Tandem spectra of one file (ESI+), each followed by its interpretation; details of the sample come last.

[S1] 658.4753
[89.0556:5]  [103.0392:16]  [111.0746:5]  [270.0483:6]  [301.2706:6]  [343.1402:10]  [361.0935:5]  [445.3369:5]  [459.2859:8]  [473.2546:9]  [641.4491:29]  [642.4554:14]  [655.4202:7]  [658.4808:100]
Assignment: Ranked ion formulas (unconfirmed): C38H64N3O6+ 0.22. Neutral losses: NH3 to 641.4491. It comes off at 1601 s.

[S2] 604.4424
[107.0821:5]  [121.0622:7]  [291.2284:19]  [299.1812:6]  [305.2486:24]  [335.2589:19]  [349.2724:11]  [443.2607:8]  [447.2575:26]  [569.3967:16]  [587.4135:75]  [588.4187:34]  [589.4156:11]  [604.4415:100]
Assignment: C32H62NO9+; most likely C32H58O9 as [M+NH4]+. No structure assigned. It comes off at 1604 s.
Peaks:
m/z 291.2284 C19H31O2+
m/z 305.2486 C20H33O2+
m/z 447.2575 C22H39O9+
m/z 569.3967 C32H57O8+
m/z 587.4135 C32H59O9+
m/z 604.4415 precursor

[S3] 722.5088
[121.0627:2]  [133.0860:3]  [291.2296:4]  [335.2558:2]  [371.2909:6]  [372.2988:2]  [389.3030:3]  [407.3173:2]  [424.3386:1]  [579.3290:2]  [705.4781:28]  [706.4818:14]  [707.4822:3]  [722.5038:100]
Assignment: C37H72NO12+; most likely C37H68O12 as [M+NH4]+. No structure assigned. It comes off at 1520 s.
Peaks:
m/z 121.0627 C8H9O+
m/z 133.0860 C6H13O3+
m/z 291.2296 C19H31O2+
m/z 335.2558 C21H35O3+
m/z 371.2909 C25H39O2+
m/z 389.3030 C25H41O3+
m/z 424.3386 C25H46NO4+
m/z 579.3290 C28H51O12+
m/z 705.4781 C37H69O12+
m/z 722.5038 precursor
Chance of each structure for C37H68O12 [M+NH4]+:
CCCCCCCCCc1ccc(OCCOCCOCCOCCOCCOCCOCCOCCOCCOCCOCCO)cc1 (49%)
CCCCCCC(C)(C)c1ccc(OCCOCCOCCOCCOCCOCCOCCOCCOCCOCCOCCO)cc1 (5%)
CCC(C)CCC(CC)c1ccc(OCCOCCOCCOCCOCCOCCOCCOCCOCCOCCOCCO)cc1 (4%)
not listed (42%)

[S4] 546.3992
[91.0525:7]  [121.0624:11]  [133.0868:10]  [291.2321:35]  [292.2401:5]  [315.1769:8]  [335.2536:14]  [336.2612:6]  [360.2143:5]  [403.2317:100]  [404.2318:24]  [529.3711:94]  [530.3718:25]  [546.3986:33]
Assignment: C29H56NO8+; most likely C29H52O8 as [M+NH4]+. No structure assigned. It comes off at 1532 s.
Peaks:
m/z 91.0525 C7H7+
m/z 121.0624 C8H9O+
m/z 291.2321 C19H31O2+
m/z 315.1769 C16H27O6+
m/z 403.2317 C20H35O8+
m/z 529.3711 C29H53O8+
m/z 546.3986 precursor
Chance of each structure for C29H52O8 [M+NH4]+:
CCCCCCC(C)(C)c1ccc(OCCOCCOCCOCCOCCOCCOCCO)cc1 (8%)
CCCCCCCCCc1ccc(OCCOCCOCCOCCOCCOCCOCCO)cc1 (5%)
not listed (87%)

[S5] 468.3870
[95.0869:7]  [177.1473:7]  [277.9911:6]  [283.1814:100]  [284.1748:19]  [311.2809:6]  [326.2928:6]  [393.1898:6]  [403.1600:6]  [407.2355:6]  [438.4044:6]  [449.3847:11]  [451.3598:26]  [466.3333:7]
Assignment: Neutral losses: NH3 to 451.3598. Fragments with one fitting formula: 95.0869 C7H11+. It comes off at 1603 s.

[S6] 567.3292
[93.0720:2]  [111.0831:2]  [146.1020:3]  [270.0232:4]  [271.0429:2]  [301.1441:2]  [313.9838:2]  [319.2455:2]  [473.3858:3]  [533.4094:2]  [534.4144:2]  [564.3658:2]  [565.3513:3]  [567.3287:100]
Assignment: Ion formula probably C29H52KO8+. This ion alone may not settle the call. It comes off at 1550 s.

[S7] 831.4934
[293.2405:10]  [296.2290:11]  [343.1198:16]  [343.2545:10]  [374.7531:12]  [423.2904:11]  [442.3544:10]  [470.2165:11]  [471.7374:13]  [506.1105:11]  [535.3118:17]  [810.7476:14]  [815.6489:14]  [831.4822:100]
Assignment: Ion formula probably C41H76KO14+. This ion alone may not settle the call. It comes off at 1513 s.

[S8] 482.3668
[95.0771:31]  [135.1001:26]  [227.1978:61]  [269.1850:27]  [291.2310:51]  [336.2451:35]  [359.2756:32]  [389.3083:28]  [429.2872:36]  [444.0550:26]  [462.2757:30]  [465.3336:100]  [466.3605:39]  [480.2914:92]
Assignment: Neutral losses: NH3 to 465.3336. Fragments with one fitting formula: 135.1001 C6H15O3+. It comes off at 1521 s.

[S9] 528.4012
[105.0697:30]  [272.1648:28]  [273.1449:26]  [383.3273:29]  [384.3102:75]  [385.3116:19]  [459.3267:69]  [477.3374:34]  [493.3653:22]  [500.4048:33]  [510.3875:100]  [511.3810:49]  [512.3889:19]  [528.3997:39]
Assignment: C28H54N3O6+; most likely C28H53N3O6 as [M+H]+. No structure assigned. It comes off at 1536 s.
Peaks:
m/z 105.0697 C8H9+
m/z 272.1648 C17H22NO2+
m/z 384.3102 C22H42NO4+
m/z 493.3653 C28H49N2O5+
m/z 500.4048 C27H54N3O5+
m/z 510.3875 C28H52N3O5+
m/z 528.3997 precursor

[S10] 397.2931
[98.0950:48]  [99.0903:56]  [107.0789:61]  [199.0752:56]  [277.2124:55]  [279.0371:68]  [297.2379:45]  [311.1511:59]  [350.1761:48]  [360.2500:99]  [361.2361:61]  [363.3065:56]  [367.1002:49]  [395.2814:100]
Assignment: Neutral losses: H2S to 363.3065. Fragments with one fitting formula: 99.0903 C5H11N2+, 98.0950 C6H12N+. It comes off at 1545 s.

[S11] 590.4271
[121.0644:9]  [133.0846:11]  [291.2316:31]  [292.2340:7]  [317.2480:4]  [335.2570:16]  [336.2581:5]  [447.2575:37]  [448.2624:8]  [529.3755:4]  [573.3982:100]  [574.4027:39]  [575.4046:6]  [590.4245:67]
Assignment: Ion formula probably C31H60NO9+. It comes off at 1540 s.
Peaks:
m/z 121.0644 C8H9O+
m/z 291.2316 C19H31O2+
m/z 317.2480 C21H33O2+
m/z 447.2575 C22H39O9+
m/z 573.3982 C31H57O9+
m/z 590.4245 precursor
Chance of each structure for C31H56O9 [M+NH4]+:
CCCCCCCCCc1ccc(OCCOCCOCCOCCOCCOCCOCCOCCO)cc1 (13%)
CCCCCCC(C)(C)c1ccc(OCCOCCOCCOCCOCCOCCOCCOCCO)cc1 (7%)
not listed (80%)

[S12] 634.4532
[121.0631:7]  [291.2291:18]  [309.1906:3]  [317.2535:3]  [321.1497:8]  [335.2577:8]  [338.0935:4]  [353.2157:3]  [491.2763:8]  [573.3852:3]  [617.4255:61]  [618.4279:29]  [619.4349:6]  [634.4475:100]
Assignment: [M+NH4]+ of C33H60O10; best candidate, uncertain: Nonoxynol-9, CCCCCCCCCc1ccc(OCCOCCOCCOCCOCCOCCOCCOCCOCCO)cc1. It comes off at 1515 s.
Peaks:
m/z 121.0631 C8H9O+
m/z 291.2291 C19H31O2+
m/z 309.1906 C14H29O7+
m/z 335.2577 C21H35O3+
m/z 353.2157 C16H33O8+
m/z 617.4255 C33H61O10+
m/z 634.4475 precursor
Chance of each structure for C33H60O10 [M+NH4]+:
Nonoxynol-9, CCCCCCCCCc1ccc(OCCOCCOCCOCCOCCOCCOCCOCCOCCO)cc1 (50%)
CCC(C)CCC(CC)c1ccc(OCCOCCOCCOCCOCCOCCOCCOCCOCCO)cc1 (8%)
CCC(C)CC(C)(CC)c1ccc(OCCOCCOCCOCCOCCOCCOCCOCCOCCO)cc1 (7%)
CCCCCCC(C)(C)c1ccc(OCCOCCOCCOCCOCCOCCOCCOCCOCCO)cc1 (3%)
not listed (32%)

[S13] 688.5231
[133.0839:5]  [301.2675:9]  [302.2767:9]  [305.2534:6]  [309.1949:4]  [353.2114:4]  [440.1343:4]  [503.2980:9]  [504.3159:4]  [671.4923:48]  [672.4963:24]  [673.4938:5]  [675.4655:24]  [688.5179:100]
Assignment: C34H74NO12+; most likely C34H70O12 as [M+NH4]+. No structure assigned. A better scan would help confirm this. It comes off at 1601 s.
Peaks:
m/z 133.0839 C6H13O3+
m/z 503.2980 C22H47O12+
m/z 671.4923 C34H71O12+
m/z 688.5179 precursor
Chance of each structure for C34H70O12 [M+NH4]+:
CCCCCCCCCCCCOCCOCCOCCOCCOCCOCCOCCOCCOCCOCCOCCO (35%)
not listed (65%)

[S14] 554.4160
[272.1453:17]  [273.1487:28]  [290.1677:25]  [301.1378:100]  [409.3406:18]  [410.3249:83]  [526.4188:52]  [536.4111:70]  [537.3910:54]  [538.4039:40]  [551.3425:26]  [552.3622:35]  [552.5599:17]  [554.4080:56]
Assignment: Neutral losses: CO to 526.4188. It comes off at 1577 s.

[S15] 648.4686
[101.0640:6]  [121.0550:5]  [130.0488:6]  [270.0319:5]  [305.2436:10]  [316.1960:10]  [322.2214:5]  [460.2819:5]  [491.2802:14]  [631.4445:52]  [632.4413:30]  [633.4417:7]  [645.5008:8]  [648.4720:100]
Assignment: The ion is C34H66NO10+. A better scan would help confirm this. It comes off at 1583 s.
Peaks:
m/z 305.2436 C20H33O2+
m/z 322.2214 C15H32NO6+
m/z 491.2802 C24H43O10+
m/z 631.4445 C34H63O10+
m/z 632.4413 C33H62NO10+

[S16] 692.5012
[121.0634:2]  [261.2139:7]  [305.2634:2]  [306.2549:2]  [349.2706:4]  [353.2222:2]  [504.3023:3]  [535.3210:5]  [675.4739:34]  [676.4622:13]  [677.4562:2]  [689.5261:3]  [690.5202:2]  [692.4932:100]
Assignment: Ion formula probably C36H70NO11+. A better scan would help confirm this. It comes off at 1580 s.

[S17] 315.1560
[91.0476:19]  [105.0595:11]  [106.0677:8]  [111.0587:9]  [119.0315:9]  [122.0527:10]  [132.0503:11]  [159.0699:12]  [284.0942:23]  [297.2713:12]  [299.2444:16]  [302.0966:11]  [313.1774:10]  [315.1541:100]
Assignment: Ion formula probably C17H24NaO4+. This ion alone may not settle the call. Some main peaks are unassigned, so the spectrum may be mixed. It comes off at 1577 s.

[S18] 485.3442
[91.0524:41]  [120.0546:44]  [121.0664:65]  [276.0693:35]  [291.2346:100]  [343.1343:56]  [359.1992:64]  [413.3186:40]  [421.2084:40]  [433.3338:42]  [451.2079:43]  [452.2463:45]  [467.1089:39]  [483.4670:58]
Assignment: Ion formula probably C27H49O7+. This ion alone may not settle the call. Some main peaks are unassigned, so the spectrum may be mixed. It comes off at 1551 s.

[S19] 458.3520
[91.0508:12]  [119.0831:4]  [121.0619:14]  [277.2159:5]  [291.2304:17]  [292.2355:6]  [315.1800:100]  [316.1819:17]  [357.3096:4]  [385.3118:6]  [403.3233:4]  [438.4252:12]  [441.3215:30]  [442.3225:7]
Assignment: Ion formula probably C25H48NO6+. A better scan would help confirm this. It comes off at 1544 s.
Peaks:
m/z 315.1800 C16H27O6+
m/z 441.3215 C25H45O6+
Chance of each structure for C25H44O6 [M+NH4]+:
CCCCCCC(C)(C)c1ccc(OCCOCCOCCOCCOCCO)cc1 (16%)
CCCCCCCCCc1ccc(OCCOCCOCCOCCOCCO)cc1 (7%)
not listed (77%)

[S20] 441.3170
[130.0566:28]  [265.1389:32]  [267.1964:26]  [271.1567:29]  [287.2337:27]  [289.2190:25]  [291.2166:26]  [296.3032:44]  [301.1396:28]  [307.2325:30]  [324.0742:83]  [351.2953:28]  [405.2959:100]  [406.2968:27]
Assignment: Ion formula probably C25H45O6+. This ion alone may not settle the call. Some main peaks are unassigned, so the spectrum may be mixed. It comes off at 1556 s.

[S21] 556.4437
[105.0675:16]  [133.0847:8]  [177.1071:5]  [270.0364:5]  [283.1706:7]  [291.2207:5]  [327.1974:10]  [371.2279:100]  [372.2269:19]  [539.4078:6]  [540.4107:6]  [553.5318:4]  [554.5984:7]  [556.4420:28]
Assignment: C28H62NO9+; most likely C28H58O9 as [M+NH4]+. No structure assigned. It comes off at 1587 s.
Peaks:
m/z 105.0675 C8H9+
m/z 133.0847 C6H13O3+
m/z 327.1974 C14H31O8+
m/z 371.2279 C16H35O9+
m/z 539.4078 C28H59O9+
m/z 540.4107 C27H58NO9+
m/z 556.4420 precursor
Chance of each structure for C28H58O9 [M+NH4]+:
Octaethylene glycol monododecyl ether, CCCCCCCCCCCCOCCOCCOCCOCCOCCOCCOCCOCCO (47%)
CC(C)CC(C)CC(CC(C)C)OCCOCCOCCOCCOCCOCCOCCOCCO (7%)
not listed (46%)

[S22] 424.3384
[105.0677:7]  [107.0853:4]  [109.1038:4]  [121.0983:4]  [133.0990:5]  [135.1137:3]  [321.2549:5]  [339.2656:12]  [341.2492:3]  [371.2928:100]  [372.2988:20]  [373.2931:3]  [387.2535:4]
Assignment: Tentatively Methyl Deoxycholate, COC(=O)CCC(C)C1CCC2C3CCC4CC(O)CCC4(C)C3CC(O)C12C or a related isomer (C25H42O4, [M+NH4]+). Class: Steroids and steroid derivatives. It comes off at 1522 s.
Peaks:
m/z 105.0677 C8H9+
m/z 133.0990 C10H13+
m/z 321.2549 C24H33+
m/z 339.2656 C24H35O+
m/z 371.2928 C25H39O2+
Chance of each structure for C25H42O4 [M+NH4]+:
Methyl Deoxycholate, COC(=O)CCC(C)C1CCC2C3CCC4CC(O)CCC4(C)C3CC(O)C12C (39%)
COC(=O)CCC(C)C1CCC2C3C(O)CC4CC(O)CCC4(C)C3CCC12C (9%)
CC(CCC(=O)O)C1CCC2C3C(O)C(C)C4CC(O)CCC4(C)C3CCC12C (4%)
not listed (48%)

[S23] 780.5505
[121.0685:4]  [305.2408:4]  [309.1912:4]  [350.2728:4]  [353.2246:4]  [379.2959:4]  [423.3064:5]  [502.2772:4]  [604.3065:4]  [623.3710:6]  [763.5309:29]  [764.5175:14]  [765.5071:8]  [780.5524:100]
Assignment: The ion is C40H78NO13+. A better scan would help confirm this. It comes off at 1607 s.

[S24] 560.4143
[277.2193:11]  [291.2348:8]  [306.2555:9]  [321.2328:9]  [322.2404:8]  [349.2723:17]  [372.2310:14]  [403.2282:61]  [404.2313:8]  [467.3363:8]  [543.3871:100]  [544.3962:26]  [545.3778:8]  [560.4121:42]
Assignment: C30H58NO8+; most likely C30H54O8 as [M+NH4]+. No structure assigned. A better scan would help confirm this. It comes off at 1599 s.
Peaks:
m/z 403.2282 C20H35O8+
m/z 467.3363 C27H47O6+
m/z 543.3871 C30H55O8+

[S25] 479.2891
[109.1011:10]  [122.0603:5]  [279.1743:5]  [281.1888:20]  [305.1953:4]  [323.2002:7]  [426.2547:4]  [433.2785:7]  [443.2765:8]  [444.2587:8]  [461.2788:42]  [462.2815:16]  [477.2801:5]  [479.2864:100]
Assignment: Ion formula probably C29H39N2O4+. It comes off at 1556 s.
Peaks:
m/z 109.1011 C8H13+
m/z 122.0603 C7H8NO+
m/z 279.1743 C20H23O+
m/z 281.1888 C20H25O+
m/z 323.2002 C22H27O2+
m/z 433.2785 C28H37N2O2+
m/z 461.2788 C29H37N2O3+
Chance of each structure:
Ikarugamycin, CCC1C(C)CC2C1C=CC1C3CC=CC(=O)NCCCC4NC(=O)C(=C(O)C=CC3CC12)C4=O as [M+H]+ (15%)
Combamide D, CCC1CC2CC3C=CC=CC(=O)NCCCC4NC(=O)C(=C(O)C=CC=CCC3C2C1C)C4=O as [M+H]+ (5%)
Xanthobaccin C, CCC1CC2CC3C4CC=CC(=O)NCCCC5NC(=O)C(=C(O)C=CC4CC(O)C3C2C1C)C5=O as [M+H-H2O]+ (3%)
not listed (77%)

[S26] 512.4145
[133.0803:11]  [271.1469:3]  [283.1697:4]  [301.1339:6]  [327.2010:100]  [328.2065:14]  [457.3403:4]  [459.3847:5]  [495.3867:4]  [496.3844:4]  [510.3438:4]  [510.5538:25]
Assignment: C26H58NO8+; most likely C26H54O8 as [M+NH4]+. No structure assigned. Class: Organooxygen compounds. A better scan would help confirm this. It comes off at 1602 s.
Peaks:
m/z 327.2010 C14H31O8+
m/z 495.3867 C26H55O8+
Chance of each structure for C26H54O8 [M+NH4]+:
Dodecylheptaglycol, CCCCCCCCCCCCOCCOCCOCCOCCOCCOCCOCCO (24%)
CCCCCCCC(CCCC)OCCOCCOCCOCCOCCOCCOCCO (3%)
not listed (73%)

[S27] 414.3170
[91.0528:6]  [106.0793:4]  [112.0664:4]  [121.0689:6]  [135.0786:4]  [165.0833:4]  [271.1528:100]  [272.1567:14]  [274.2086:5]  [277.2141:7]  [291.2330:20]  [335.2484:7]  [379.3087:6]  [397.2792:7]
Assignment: C23H44NO5+; most likely C23H40O5 as [M+NH4]+. No structure assigned. A better scan would help confirm this. It comes off at 1547 s.
Peaks:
m/z 91.0528 C7H7+
m/z 135.0786 C9H11O+
m/z 271.1528 C14H23O5+
Chance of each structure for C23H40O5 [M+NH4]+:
CCCCCCC(C)(C)c1ccc(OCCOCCOCCOCCO)cc1 (26%)
not listed (74%)

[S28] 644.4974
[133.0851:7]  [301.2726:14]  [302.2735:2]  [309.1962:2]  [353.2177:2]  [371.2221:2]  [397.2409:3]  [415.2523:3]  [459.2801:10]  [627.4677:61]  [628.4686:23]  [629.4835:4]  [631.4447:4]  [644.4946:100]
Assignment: C32H70NO11+; most likely C32H66O11 as [M+NH4]+. No structure assigned. It comes off at 1610 s.
Peaks:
m/z 133.0851 C6H13O3+
m/z 301.2726 C18H37O3+
m/z 415.2523 C18H39O10+
m/z 459.2801 C20H43O11+
m/z 627.4677 C32H67O11+
m/z 644.4946 precursor
Chance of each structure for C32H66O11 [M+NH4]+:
CCCCCCCCCCCCOCCOCCOCCOCCOCCOCCOCCOCCOCCOCCO (49%)
not listed (51%)

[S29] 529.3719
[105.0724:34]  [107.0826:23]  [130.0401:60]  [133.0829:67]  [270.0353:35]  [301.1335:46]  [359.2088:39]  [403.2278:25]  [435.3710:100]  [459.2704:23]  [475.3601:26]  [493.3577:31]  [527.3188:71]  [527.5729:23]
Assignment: Ion formula probably C29H53O8+. This ion alone may not settle the call. Some main peaks are unassigned, so the spectrum may be mixed. It comes off at 1550 s.

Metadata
Organism or sample type: Bacteria (unidentified marine isolate)
Acquired on: micrOTOF-Q II
Medium: A1 liquid medium
Extract: ethyl acetate
Material: bacterial culture extract
Insecticidal activity class: C
Method: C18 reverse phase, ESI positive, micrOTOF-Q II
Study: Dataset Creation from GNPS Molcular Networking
